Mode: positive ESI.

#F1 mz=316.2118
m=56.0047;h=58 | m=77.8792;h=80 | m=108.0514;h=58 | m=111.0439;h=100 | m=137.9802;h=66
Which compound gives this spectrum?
Tentative composition C16H30NO5+. Some main peaks are unassigned, so the spectrum may be mixed. The spectrum may be mixed. Eluted at 29.0 min. Energy setting: 30.

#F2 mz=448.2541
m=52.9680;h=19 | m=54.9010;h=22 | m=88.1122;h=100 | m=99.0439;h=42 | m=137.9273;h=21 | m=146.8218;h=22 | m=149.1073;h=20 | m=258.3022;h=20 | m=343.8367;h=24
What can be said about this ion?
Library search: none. No formula scored well. Low-mass fragments fit 149.1073 C9H13N2+, 99.0439 C5H7O2+, 88.1122 C5H14N+. The spectrum may be mixed. Eluted at 29.0 min. Energy setting: 30.

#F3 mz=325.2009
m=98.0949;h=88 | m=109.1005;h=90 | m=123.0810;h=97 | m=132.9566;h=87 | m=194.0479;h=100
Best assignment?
Tentative composition C18H29O5+. A better scan would help confirm this. The spectrum may be mixed. Eluted at 29.0 min. Energy setting: 30.

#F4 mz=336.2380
m=71.9363;h=49 | m=75.9048;h=47 | m=97.0645;h=80 <C6H9O+> | m=101.0593;h=50 <C5H9O2+> | m=115.0755;h=100 <C6H11O2+> | m=123.0809;h=85 <C8H11O+>
Best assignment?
Tentative composition C16H34NO6+. Confidence 0.88. The spectrum may be mixed. Eluted at 29.0 min. Energy setting: 30.

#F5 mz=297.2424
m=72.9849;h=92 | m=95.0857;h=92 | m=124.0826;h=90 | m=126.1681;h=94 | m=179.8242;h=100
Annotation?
The ion is C18H33O3+. A better scan would help confirm this. Some main peaks are unassigned, so the spectrum may be mixed. The spectrum may be mixed. Eluted at 29.0 min. Energy setting: 30.

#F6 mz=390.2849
m=56.9065;h=32 | m=65.9770;h=32 | m=65.9815;h=30 | m=88.1120;h=100 <C5H14N+> | m=99.0433;h=45 <C5H7O2+> | m=113.0595;h=38 <C6H9O2+> | m=121.9463;h=36 | m=149.0230;h=47 <C8H5O3+> | m=346.4164;h=35
What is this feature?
Tentative composition C20H40NO6+. A better scan would help confirm this. Confidence 0.85. The spectrum may be mixed. Eluted at 29.0 min. Energy setting: 30.

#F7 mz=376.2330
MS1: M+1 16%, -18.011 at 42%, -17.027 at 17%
m=64.9557;h=47 | m=88.1117;h=87 <C5H14N+> | m=97.0643;h=87 <C6H9O+> | m=99.0440;h=100 <C5H7O2+> | m=101.0598;h=56 <C5H9O2+> | m=102.1353;h=41 | m=113.0598;h=75 <C6H9O2+> | m=123.0805;h=50 <C8H11O+> | m=169.0868;h=52 | m=178.1005;h=46
What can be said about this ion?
Tentative composition C18H34NO7+. A better scan would help confirm this. Confidence 0.88. Eluted at 29.0 min. Energy setting: 30.

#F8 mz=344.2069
m=74.0964;h=28 <C4H12N+> | m=88.0053;h=30 | m=88.1121;h=100 <C5H14N+> | m=177.8522;h=30
What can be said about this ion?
Tentative composition C17H30NO6+. A better scan would help confirm this. Confidence 0.83. The spectrum may be mixed. Eluted at 29.0 min. Energy setting: 30.

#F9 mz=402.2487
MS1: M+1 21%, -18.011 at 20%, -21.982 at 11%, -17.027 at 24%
m=50.0020;h=79 <C3N+> | m=88.1120;h=97 <C5H14N+> | m=102.1284;h=100 <C6H16N+> | m=137.0948;h=71 | m=150.1284;h=68 <C10H16N+> | m=157.1257;h=65 | m=169.0853;h=66 <C9H13O3+>
What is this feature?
Tentative composition C20H36NO7+. A better scan would help confirm this. Confidence 0.77. Eluted at 29.0 min. Energy setting: 30.

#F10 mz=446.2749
m=68.9513;h=24 | m=88.1120;h=100 <C5H14N+> | m=97.0641;h=23 <C6H9O+> | m=98.8739;h=26 | m=102.1276;h=41 <C6H16N+> | m=111.0805;h=26 <C7H11O+> | m=169.0866;h=30 <C9H13O3+> | m=359.1931;h=25 <C17H29NO7+•>
Annotation?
Tentative composition C22H40NO8+. A better scan would help confirm this. Confidence 0.71. The spectrum may be mixed. Eluted at 29.0 min. Energy setting: 30.

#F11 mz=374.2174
m=62.8890;h=52 | m=74.0964;h=65 <C4H12N+> | m=88.1118;h=100 <C5H14N+> | m=102.1272;h=62 <C6H16N+> | m=108.8883;h=48 | m=111.0804;h=52 <C7H11O+> | m=115.0754;h=58 <C6H11O2+> | m=206.8782;h=51 | m=361.4210;h=49
What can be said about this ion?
Tentative composition C18H32NO7+. A better scan would help confirm this. Confidence 0.85. The spectrum may be mixed. Eluted at 29.0 min. Energy setting: 30.

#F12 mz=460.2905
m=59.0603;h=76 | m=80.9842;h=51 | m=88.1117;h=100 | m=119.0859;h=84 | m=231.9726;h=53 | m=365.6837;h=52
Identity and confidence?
Tentative composition C23H42NO8+. A better scan would help confirm this. Some main peaks are unassigned, so the spectrum may be mixed. The spectrum may be mixed. Eluted at 29.0 min. Energy setting: 30.

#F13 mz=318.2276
m=95.0488;h=26 <C6H7O+> | m=97.0645;h=71 <C6H9O+> | m=99.0440;h=100 <C5H7O2+> | m=101.0594;h=53 <C5H9O2+> | m=113.0597;h=35 <C6H9O2+> | m=115.0753;h=30 <C6H11O2+> | m=123.0808;h=51 <C8H11O+> | m=134.1194;h=23 | m=145.1150;h=21 | m=154.8429;h=21 | m=157.0859;h=49 <C8H13O3+> | m=199.8167;h=23
Identity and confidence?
Tentative composition C16H32NO5+. Confidence 0.83. The spectrum may be mixed. Eluted at 29.0 min. Energy setting: 30.

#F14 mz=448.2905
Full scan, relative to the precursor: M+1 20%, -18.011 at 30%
m=52.8959;h=15 | m=56.0763;h=14 | m=58.0239;h=16 | m=59.0602;h=29 | m=88.1120;h=100 | m=99.0441;h=24 <C5H7O2+> | m=113.0593;h=19 <C6H9O2+> | m=342.3524;h=16
Best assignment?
The ion is C22H42NO8+. A better scan would help confirm this. Confidence 0.91. Eluted at 29.0 min. Energy setting: 30.

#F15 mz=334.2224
m=57.0332;h=36 <C3H5O+> | m=97.0647;h=100 <C6H9O+> | m=99.0433;h=27 <C5H7O2+> | m=101.0598;h=31 <C5H9O2+> | m=109.0654;h=28 <C7H9O+> | m=113.0594;h=88 <C6H9O2+> | m=115.0756;h=27 <C6H11O2+> | m=125.0601;h=32 <C7H9O2+> | m=169.0860;h=26 <C9H13O3+>
Best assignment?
Tentative composition C16H32NO6+. Confidence 0.75. The spectrum may be mixed. Eluted at 29.0 min. Energy setting: 30.

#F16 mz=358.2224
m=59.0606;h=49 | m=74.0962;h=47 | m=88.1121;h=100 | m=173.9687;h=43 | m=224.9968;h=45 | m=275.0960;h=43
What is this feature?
Tentative composition C18H32NO6+. A better scan would help confirm this. Some main peaks are unassigned, so the spectrum may be mixed. The spectrum may be mixed. Eluted at 29.0 min. Energy setting: 30.

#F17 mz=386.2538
m=88.1120;h=100 <C5H14N+> | m=97.0651;h=41 <C6H9O+> | m=102.1274;h=42 <C6H16N+> | m=161.9359;h=37 | m=309.7041;h=36
What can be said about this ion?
Tentative composition C20H36NO6+. A better scan would help confirm this. Confidence 0.74. The spectrum may be mixed. Eluted at 29.0 min. Energy setting: 30.

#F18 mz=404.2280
m=88.1120;h=100 <C5H14N+> | m=99.0438;h=43 <C5H7O2+> | m=103.9725;h=31 | m=120.9192;h=30 | m=169.0860;h=40 <C9H13O3+>
Which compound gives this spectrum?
Tentative composition C19H34NO8+. A better scan would help confirm this. Confidence 0.83. The spectrum may be mixed. Eluted at 29.0 min. Energy setting: 30.

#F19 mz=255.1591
m=79.9086;h=76 | m=95.0858;h=85 <C7H11+> | m=97.0650;h=80 <C6H9O+> | m=111.0440;h=100 <C6H7O2+> | m=167.1080;h=90 | m=194.2163;h=67
What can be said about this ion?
Tentative composition C14H23O4+. Confidence 0.59. The spectrum may be mixed. Eluted at 29.0 min. Energy setting: 30.
Possible structures for C14H22O4 [M+H]+ (probability): COC1CC(OCC2C=CCCC2)C2COC1O2: 5% | COC1CC(OCC2=CCCCC2)C2COC1O2: 4% | CC(=CCOC(=O)C(C)C)CCC=C(C)C(=O)O (in silico): 3% | none of these: 88%

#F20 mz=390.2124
m=88.1120;h=100 <C5H14N+> | m=97.0647;h=58 <C6H9O+> | m=100.8960;h=50 | m=121.0983;h=45 | m=123.0812;h=46 <C8H11O+> | m=261.0941;h=47
What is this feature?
Tentative composition C18H32NO8+. A better scan would help confirm this. Confidence 0.71. The spectrum may be mixed. Eluted at 29.0 min. Energy setting: 30.

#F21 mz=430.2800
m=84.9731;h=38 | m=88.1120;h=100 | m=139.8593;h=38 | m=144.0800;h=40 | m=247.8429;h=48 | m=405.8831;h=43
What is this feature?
Tentative composition C22H40NO7+. A better scan would help confirm this. Some main peaks are unassigned, so the spectrum may be mixed. The spectrum may be mixed. Eluted at 29.0 min. Energy setting: 30.

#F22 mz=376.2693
m=88.1118;h=82 <C5H14N+> | m=97.0647;h=86 <C6H9O+> | m=99.0442;h=100 <C5H7O2+> | m=113.0598;h=57 <C6H9O2+> | m=115.0757;h=47 <C6H11O2+> | m=202.0113;h=49
Identity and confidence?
Tentative composition C19H38NO6+. Confidence 0.68. The spectrum may be mixed. Eluted at 29.0 min. Energy setting: 30.

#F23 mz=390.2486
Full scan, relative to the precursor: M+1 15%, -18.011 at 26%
m=88.1119;h=100 <C5H14N+> | m=97.0651;h=74 <C6H9O+> | m=99.0442;h=50 <C5H7O2+> | m=111.0802;h=55 <C7H11O+> | m=329.8681;h=41
Identity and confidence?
Tentative composition C19H36NO7+. A better scan would help confirm this. Confidence 0.87. Eluted at 29.0 min. Energy setting: 30.

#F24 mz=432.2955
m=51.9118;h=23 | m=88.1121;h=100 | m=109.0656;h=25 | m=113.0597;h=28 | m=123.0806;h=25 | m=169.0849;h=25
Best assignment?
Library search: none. Candidate ion formulas, none certain: C22H42NO7+ 0.55. If C22H42NO7+: fragment formulas: 169.0849 C9H13O3+, 123.0806 C8H11O+, 113.0597 C6H9O2+, 109.0656 C7H9O+, 88.1121 C5H14N+. The spectrum may be mixed. Eluted at 29.0 min. Energy setting: 30.

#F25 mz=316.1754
m=53.0574;h=44 | m=88.1120;h=57 <C5H14N+> | m=102.0911;h=66 <C5H12NO+> | m=111.0440;h=100 <C6H7O2+> | m=177.1629;h=41 <C13H21+> | m=275.9342;h=53
Best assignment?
Tentative composition C15H26NO6+. Confidence 0.69. The spectrum may be mixed. Eluted at 29.0 min. Energy setting: 30.

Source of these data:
Species: Caenorhabditis elegans
Acquired on: Thermo Orbitrap ID-X Tribrid
Study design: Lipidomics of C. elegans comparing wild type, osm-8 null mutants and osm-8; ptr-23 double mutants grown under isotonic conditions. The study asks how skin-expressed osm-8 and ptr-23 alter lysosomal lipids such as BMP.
Sample metadata: medium: NGM plates with OP50, 51 mM NaCl; time: day 1 adult; method: positive mode lipidomics, C18; material: whole worms (day 1 adults); genotype: osm-8(dr170) ptr-23(dr180) double mutant
Title: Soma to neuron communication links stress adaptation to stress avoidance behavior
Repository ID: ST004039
